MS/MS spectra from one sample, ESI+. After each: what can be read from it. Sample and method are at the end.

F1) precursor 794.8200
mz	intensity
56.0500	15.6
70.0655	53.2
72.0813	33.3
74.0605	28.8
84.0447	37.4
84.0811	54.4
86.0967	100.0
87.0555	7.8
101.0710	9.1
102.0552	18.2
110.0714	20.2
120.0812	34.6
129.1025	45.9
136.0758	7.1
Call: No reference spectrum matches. No formula scored well. By mass alone: 136.0758 C8H10NO+, 120.0812 C8H10N+, 110.0714 C5H8N3+, 102.0552 C4H8NO2+, 101.0710 C4H9N2O+, 87.0555 C3H7N2O+, 86.0967 C5H12N+, 84.0811 C5H10N+, 84.0447 C4H6NO+, 74.0605 C3H8NO+, 72.0813 C4H10N+, 70.0655 C4H8N+, 56.0500 C3H6N+. Possible markers: 120.0812 (phenylalanine immonium), 110.0714 (histidine immonium), 86.0967 (leucine or isoleucine immonium). It comes off at 262 s.

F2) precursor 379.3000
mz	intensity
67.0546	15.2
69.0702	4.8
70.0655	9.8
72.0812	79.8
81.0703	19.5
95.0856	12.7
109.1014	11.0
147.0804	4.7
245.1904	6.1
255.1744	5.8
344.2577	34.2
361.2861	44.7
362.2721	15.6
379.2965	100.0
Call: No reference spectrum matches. No formula scored well. By mass alone: 109.1014 C8H13+, 95.0856 C7H11+, 81.0703 C6H9+, 72.0812 C4H10N+, 70.0655 C4H8N+, 69.0702 C5H9+, 67.0546 C5H7+. It comes off at 262 s.

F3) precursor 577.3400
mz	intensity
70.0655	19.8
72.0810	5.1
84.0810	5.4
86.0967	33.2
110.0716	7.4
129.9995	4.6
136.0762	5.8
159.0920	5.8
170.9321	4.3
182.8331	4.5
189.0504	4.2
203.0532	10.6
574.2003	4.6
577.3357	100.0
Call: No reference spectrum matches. No formula scored well. By mass alone: 159.0920 C10H11N2+, 136.0762 C8H10NO+, 110.0716 C5H8N3+, 86.0967 C5H12N+, 84.0810 C5H10N+, 72.0810 C4H10N+, 70.0655 C4H8N+. Possible markers: 159.0920 (tryptophan immonium), 136.0762 (tyrosine immonium), 110.0716 (histidine immonium). It comes off at 263 s.

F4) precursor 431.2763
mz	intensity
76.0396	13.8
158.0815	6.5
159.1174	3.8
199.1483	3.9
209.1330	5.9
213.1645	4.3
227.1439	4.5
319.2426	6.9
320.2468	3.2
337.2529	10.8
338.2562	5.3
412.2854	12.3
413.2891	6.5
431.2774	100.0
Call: Tentative composition C24H40NaO5+. Confidence 0.75. It comes off at 263 s.
Fragment ions: 159.1174 C12H15+; 199.1483 C15H19+; 209.1330 C16H17+; 213.1645 C16H21+; 227.1439 C16H19O+; 337.2529 C24H33O+; 431.2774 C24H40NaO5+ (precursor)

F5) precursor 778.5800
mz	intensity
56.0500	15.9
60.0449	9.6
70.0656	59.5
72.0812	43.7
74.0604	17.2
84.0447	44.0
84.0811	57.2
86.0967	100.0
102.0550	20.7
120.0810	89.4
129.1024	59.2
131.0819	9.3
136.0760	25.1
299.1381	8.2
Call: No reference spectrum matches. No formula scored well. By mass alone: 136.0760 C8H10NO+, 131.0819 C5H11N2O2+, 120.0810 C8H10N+, 102.0550 C4H8NO2+, 86.0967 C5H12N+, 84.0811 C5H10N+, 84.0447 C4H6NO+, 74.0604 C3H8NO+, 72.0812 C4H10N+, 70.0656 C4H8N+, 60.0449 C2H6NO+, 56.0500 C3H6N+. Possible markers: 136.0760 (tyrosine immonium), 120.0810 (phenylalanine immonium), 86.0967 (leucine or isoleucine immonium). It comes off at 264 s.

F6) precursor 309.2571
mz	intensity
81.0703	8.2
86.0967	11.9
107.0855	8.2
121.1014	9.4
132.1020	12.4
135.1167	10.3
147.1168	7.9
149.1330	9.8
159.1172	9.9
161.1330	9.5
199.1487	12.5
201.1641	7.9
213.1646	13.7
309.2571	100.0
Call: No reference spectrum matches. No formula scored well. By mass alone: 161.1330 C12H17+, 159.1172 C12H15+, 149.1330 C11H17+, 147.1168 C11H15+, 135.1167 C10H15+, 121.1014 C9H13+, 107.0855 C8H11+, 86.0967 C5H12N+, 81.0703 C6H9+. Possible markers: 86.0967 (leucine or isoleucine immonium). It comes off at 264 s.

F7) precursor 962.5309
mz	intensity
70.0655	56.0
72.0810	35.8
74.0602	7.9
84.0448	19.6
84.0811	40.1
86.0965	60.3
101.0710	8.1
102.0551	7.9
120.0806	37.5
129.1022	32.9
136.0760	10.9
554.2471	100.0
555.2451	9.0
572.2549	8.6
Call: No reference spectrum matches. No formula scored well. By mass alone: 136.0760 C8H10NO+, 120.0806 C8H10N+, 102.0551 C4H8NO2+, 101.0710 C4H9N2O+, 86.0965 C5H12N+, 84.0811 C5H10N+, 84.0448 C4H6NO+, 74.0602 C3H8NO+, 72.0810 C4H10N+, 70.0655 C4H8N+. Possible markers: 120.0806 (phenylalanine immonium), 86.0965 (leucine or isoleucine immonium), 84.0811 (lysine or pipecolate immonium). It comes off at 265 s.

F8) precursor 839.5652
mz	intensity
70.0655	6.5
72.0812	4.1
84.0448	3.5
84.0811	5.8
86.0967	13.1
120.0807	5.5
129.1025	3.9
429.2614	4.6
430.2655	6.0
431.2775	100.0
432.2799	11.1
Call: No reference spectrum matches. No formula scored well. By mass alone: 120.0807 C8H10N+, 86.0967 C5H12N+, 84.0811 C5H10N+, 70.0655 C4H8N+. It comes off at 265 s.

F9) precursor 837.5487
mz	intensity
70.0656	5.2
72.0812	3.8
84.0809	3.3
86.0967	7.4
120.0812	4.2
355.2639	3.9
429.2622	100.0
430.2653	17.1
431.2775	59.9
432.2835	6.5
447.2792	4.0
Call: Tentative composition C48H78NaO10+. Confidence 0.59. It comes off at 268 s.
Fragment ions: 429.2622 C24H38NaO5+; 431.2775 C24H40NaO5+
Candidates for C48H78O10 [M+Na]+, with the chance of each: 0.17 CC(CCC(=O)OC1(O)CCC2(C)C(CC(O)C3C2CC(O)C2(C)C(C(C)CCC(=O)O)CCC32)C1)C1CCC2C3C(O)CC4CC(O)CCC4(C)C3CC(O)C12C (in silico); 0.83 not listed

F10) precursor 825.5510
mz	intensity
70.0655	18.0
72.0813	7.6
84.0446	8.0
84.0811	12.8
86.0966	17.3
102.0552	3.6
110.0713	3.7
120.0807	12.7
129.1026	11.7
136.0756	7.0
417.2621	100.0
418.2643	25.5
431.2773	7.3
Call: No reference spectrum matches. No formula scored well. By mass alone: 136.0756 C8H10NO+, 120.0807 C8H10N+, 86.0966 C5H12N+, 84.0811 C5H10N+, 84.0446 C4H6NO+, 72.0813 C4H10N+, 70.0655 C4H8N+. Possible markers: 86.0966 (leucine or isoleucine immonium), 70.0655 (proline immonium). It comes off at 268 s.

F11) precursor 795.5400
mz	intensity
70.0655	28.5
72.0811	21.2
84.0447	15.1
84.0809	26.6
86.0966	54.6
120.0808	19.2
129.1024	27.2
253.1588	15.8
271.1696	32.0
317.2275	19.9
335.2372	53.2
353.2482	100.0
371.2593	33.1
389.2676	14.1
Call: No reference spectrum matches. No formula scored well. By mass alone: 120.0808 C8H10N+, 86.0966 C5H12N+, 84.0809 C5H10N+, 84.0447 C4H6NO+, 72.0811 C4H10N+, 70.0655 C4H8N+. Possible markers: 120.0808 (phenylalanine immonium), 86.0966 (leucine or isoleucine immonium), 84.0809 (lysine or pipecolate immonium). It comes off at 271 s.

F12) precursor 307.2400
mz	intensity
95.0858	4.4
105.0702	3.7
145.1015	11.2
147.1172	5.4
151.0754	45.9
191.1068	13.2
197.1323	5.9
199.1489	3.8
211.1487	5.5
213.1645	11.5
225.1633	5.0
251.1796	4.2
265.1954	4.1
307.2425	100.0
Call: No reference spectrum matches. No formula scored well. By mass alone: 147.1172 C11H15+, 145.1015 C11H13+, 105.0702 C8H9+, 95.0858 C7H11+. It comes off at 272 s.

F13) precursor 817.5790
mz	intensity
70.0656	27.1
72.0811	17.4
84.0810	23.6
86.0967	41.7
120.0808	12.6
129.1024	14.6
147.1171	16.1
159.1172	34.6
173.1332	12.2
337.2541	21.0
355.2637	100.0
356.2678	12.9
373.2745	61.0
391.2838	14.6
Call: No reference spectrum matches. No formula scored well. By mass alone: 173.1332 C13H17+, 159.1172 C12H15+, 147.1171 C11H15+, 120.0808 C8H10N+, 86.0967 C5H12N+, 84.0810 C5H10N+, 72.0811 C4H10N+, 70.0656 C4H8N+. Possible markers: 86.0967 (leucine or isoleucine immonium), 84.0810 (lysine or pipecolate immonium), 70.0656 (proline immonium). It comes off at 273 s.

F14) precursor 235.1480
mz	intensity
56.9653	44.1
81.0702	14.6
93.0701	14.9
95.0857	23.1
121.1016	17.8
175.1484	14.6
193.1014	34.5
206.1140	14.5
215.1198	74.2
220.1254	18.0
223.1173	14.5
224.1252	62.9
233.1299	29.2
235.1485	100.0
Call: Tentative composition C18H19+. Possibly formed in the source. It comes off at 273 s.

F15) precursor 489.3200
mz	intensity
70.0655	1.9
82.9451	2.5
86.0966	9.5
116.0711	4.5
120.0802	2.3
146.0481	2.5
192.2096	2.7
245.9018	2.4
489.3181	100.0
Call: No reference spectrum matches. No formula scored well. By mass alone: 116.0711 C5H10NO2+, 86.0966 C5H12N+, 70.0655 C4H8N+. Possible markers: 86.0966 (leucine or isoleucine immonium), 70.0655 (proline immonium). It comes off at 273 s.

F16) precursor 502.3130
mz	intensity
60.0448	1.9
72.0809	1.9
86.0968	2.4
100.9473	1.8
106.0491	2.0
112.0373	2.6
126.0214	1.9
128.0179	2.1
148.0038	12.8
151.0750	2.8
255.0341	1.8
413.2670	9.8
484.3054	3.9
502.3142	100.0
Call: Tentative composition C27H45NNaO6+. A better scan would help confirm this. Confidence 0.89. It comes off at 273 s.
Fragment ions: 60.0448 C2H6NO+; 72.0809 C4H10N+; 86.0968 C5H12N+; 106.0491 C3H8NO3+; 112.0373 C3H7NNaO2+; 151.0750 C9H11O2+; 413.2670 C24H38NaO4+; 484.3054 C27H43NNaO5+; 502.3142 C27H45NNaO6+ (precursor)
Candidates for C27H45NO6 [M+Na]+, with the chance of each: 0.06 CCNC(=O)OC1CCC2(C)C(C1)CC(O)C1C2CC(O)C2(C)C(C(C)CCC(=O)O)CCC12; 0.05 Ala-CA, CC(NC(=O)CCC(C)C1CCC2C3C(O)CC4CC(O)CCC4(C)C3CC(O)C12C)C(=O)O; 0.05 CNCC(=O)OC1CCC2(C)C(C1)CC(O)C1C2CC(O)C2(C)C(C(C)CCC(=O)O)CCC12; 0.04 CC(CCC(=O)NCCC(=O)O)C1CCC2C3C(O)CC4CC(O)CCC4(C)C3CC(O)C12C; 0.80 not listed

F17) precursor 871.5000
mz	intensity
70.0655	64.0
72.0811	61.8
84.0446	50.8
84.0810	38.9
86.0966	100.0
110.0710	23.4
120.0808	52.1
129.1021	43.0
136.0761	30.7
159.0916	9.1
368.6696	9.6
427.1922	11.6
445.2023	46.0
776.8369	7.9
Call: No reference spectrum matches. No formula scored well. By mass alone: 159.0916 C10H11N2+, 136.0761 C8H10NO+, 120.0808 C8H10N+, 110.0710 C5H8N3+, 86.0966 C5H12N+, 84.0810 C5H10N+, 84.0446 C4H6NO+, 72.0811 C4H10N+, 70.0655 C4H8N+. Possible markers: 136.0761 (tyrosine immonium), 120.0808 (phenylalanine immonium), 110.0710 (histidine immonium). It comes off at 275 s.

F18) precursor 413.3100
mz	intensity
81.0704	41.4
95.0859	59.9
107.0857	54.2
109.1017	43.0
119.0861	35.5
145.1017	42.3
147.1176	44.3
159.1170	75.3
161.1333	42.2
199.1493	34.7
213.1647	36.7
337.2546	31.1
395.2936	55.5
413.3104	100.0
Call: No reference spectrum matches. No formula scored well. By mass alone: 161.1333 C12H17+, 159.1170 C12H15+, 145.1017 C11H13+, 119.0861 C9H11+, 109.1017 C8H13+, 107.0857 C8H11+, 95.0859 C7H11+, 81.0704 C6H9+. It comes off at 275 s.

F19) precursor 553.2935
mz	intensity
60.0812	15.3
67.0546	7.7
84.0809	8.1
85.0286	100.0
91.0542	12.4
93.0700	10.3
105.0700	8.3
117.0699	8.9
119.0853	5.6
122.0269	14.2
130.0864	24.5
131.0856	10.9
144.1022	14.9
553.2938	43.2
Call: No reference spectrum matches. Candidate ion formulas, none certain: C28H45N2O7S+ (94% of fragment height). By mass alone: 144.1022 C7H14NO2+, 131.0856 C10H11+, 130.0864 C6H12NO2+, 119.0853 C9H11+, 117.0699 C9H9+, 105.0700 C8H9+, 93.0700 C7H9+, 91.0542 C7H7+, 85.0286 C4H5O2+, 84.0809 C5H10N+, 67.0546 C5H7+, 60.0812 C3H10N+. Possible markers: 85.0286 (the acylcarnitine marker). It comes off at 276 s.

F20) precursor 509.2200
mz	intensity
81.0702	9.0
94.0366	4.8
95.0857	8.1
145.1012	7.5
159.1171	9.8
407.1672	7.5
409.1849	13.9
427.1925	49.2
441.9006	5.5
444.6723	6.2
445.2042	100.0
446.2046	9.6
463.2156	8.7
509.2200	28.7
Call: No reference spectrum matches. No formula scored well. Mass differences fit CH2O2 + H2O to 445.2042. By mass alone: 159.1171 C12H15+, 145.1012 C11H13+, 95.0857 C7H11+, 81.0702 C6H9+. It comes off at 277 s.

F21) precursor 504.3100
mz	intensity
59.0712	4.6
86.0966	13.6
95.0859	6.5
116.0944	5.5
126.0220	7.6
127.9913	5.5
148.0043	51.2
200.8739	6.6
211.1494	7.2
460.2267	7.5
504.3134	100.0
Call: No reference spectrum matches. No formula scored well. By mass alone: 95.0859 C7H11+, 86.0966 C5H12N+. Possible markers: 86.0966 (leucine or isoleucine immonium). It comes off at 283 s.

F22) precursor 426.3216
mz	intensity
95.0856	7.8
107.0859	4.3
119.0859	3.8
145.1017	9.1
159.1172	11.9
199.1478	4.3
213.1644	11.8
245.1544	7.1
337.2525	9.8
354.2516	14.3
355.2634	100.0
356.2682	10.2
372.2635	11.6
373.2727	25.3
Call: Tentatively Muricholic acid, CC(CCC(=O)O)C1CCC2C3C(O)C(O)C4CC(O)CCC4(C)C3CCC12C (C24H40O5, [M+NH4]+). Likely class: Steroids and steroid derivatives. Confidence 0.69. It comes off at 284 s.
Fragment ions: 95.0856 C7H11+; 107.0859 C8H11+; 145.1017 C11H13+; 159.1172 C12H15+; 199.1478 C15H19+; 213.1644 C16H21+; 337.2525 C24H33O+; 355.2634 C24H35O2+
Candidates for C24H40O5 [M+NH4]+, with the chance of each: 0.69 Muricholic acid, CC(CCC(=O)O)C1CCC2C3C(O)C(O)C4CC(O)CCC4(C)C3CCC12C; 0.05 CC(CCC(=O)O)C1CCC2C3C(O)CC4CC(O)CCC4(C)C3C(O)CC12C; 0.26 not listed

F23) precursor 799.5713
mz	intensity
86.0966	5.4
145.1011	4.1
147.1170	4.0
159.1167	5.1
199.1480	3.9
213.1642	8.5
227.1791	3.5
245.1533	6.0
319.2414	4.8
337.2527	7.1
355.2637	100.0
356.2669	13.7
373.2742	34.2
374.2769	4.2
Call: Tentative composition C48H79O9+. Another ion of the same compound would help confirm this. Confidence 0.89. It comes off at 287 s.
Fragment ions: 145.1011 C11H13+; 159.1167 C12H15+; 213.1642 C16H21+; 245.1533 C16H21O2+; 319.2414 C24H31+; 337.2527 C24H33O+; 355.2637 C24H35O2+; 373.2742 C24H37O3+

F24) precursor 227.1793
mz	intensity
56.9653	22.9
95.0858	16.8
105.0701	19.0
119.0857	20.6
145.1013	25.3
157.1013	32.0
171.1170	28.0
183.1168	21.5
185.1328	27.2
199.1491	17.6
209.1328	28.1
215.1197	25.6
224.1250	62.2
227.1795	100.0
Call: Tentative composition C17H23+. Confidence 0.65. It comes off at 287 s.
Fragment ions: 95.0858 C7H11+; 105.0701 C8H9+; 119.0857 C9H11+; 145.1013 C11H13+; 157.1013 C12H13+; 171.1170 C13H15+; 183.1168 C14H15+; 185.1328 C14H17+; 199.1491 C15H19+; 227.1795 C17H23+ (precursor)

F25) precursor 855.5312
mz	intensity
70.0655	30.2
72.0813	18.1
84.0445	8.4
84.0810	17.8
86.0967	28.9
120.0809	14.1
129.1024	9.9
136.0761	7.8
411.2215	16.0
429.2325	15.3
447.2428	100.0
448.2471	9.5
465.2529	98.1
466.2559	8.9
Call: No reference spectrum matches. No formula scored well. By mass alone: 136.0761 C8H10NO+, 120.0809 C8H10N+, 86.0967 C5H12N+, 84.0810 C5H10N+, 84.0445 C4H6NO+, 72.0813 C4H10N+, 70.0655 C4H8N+. Possible markers: 86.0967 (leucine or isoleucine immonium), 84.0810 (lysine or pipecolate immonium), 70.0655 (proline immonium). It comes off at 288 s.

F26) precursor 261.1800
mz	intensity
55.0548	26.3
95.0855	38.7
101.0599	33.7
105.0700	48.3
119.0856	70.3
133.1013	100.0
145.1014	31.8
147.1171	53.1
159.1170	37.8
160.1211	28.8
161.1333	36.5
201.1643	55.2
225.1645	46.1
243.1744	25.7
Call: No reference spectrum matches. No formula scored well. By mass alone: 101.0599 C5H9O2+, 95.0855 C7H11+, 55.0548 C4H7+. It comes off at 288 s.

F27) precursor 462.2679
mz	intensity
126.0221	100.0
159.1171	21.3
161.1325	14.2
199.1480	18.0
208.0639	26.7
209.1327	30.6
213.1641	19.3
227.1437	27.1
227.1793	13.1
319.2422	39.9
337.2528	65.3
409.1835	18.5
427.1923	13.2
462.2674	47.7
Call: Tentative composition C26H40NO4S+. Confidence 0.64. It comes off at 292 s.
Fragment ions: 126.0221 C2H8NO3S+; 159.1171 C12H15+; 161.1325 C12H17+; 199.1480 C15H19+; 208.0639 C7H14NO4S+; 209.1327 C16H17+; 213.1641 C16H21+; 227.1437 C16H19O+; 227.1793 C17H23+; 319.2422 C24H31+; 337.2528 C24H33O+; 462.2674 C26H40NO4S+ (precursor)

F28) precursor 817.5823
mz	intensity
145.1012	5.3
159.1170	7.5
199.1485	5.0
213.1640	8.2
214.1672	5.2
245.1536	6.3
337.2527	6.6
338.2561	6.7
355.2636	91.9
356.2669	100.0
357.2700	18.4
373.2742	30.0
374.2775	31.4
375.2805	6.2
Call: Composition C48H81O10+; not identified further. Some main peaks are unassigned, so the spectrum may be mixed. It comes off at 292 s.

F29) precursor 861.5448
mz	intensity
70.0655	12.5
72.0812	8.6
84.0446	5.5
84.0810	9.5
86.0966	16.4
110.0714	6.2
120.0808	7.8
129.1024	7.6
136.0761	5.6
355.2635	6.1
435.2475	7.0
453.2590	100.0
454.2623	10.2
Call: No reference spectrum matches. No formula scored well. By mass alone: 136.0761 C8H10NO+, 120.0808 C8H10N+, 110.0714 C5H8N3+, 86.0966 C5H12N+, 84.0810 C5H10N+, 84.0446 C4H6NO+, 72.0812 C4H10N+, 70.0655 C4H8N+. Possible markers: 86.0966 (leucine or isoleucine immonium). It comes off at 292 s.

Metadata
Sample origin: Mus musculus
MS platform: Q Exactive
Study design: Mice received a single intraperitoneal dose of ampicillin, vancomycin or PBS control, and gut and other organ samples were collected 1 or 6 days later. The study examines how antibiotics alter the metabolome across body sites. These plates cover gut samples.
Sample: method: reverse phase C18, positive ESI, Q Exactive; extract: methanol-water (1:1); material: ileum
Data set: ABX 3D Mouse Plates 1-16
